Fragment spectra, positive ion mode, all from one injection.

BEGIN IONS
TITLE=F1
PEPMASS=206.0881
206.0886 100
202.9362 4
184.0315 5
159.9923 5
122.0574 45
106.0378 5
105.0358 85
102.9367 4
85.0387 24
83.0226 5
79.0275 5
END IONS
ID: Low-mass fragments fit 85.0387 C3H5N2O+, 83.0226 C3H3N2O+. RT = 5.0 min

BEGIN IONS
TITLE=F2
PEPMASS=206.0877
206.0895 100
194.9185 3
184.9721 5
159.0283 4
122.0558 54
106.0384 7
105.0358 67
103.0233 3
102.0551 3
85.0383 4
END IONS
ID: Low-mass fragments fit 85.0383 C3H5N2O+. RT = 5.0 min

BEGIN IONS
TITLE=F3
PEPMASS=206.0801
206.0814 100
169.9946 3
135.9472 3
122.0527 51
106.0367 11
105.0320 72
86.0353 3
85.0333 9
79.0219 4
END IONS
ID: Formula candidates: C9H11F3NO+ (score 0.73, explains 63%). If right, neutral C9H10F3NO, [M+H]+. RT = 4.6 min

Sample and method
Species named by the depositors: Escherichia coli
Acquired on: maXis 4G
Preparation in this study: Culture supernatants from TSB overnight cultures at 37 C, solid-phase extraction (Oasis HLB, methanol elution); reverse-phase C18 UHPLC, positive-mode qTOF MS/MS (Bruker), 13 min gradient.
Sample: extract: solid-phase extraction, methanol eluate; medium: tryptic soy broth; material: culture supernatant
Title: AMG Bloom Attack
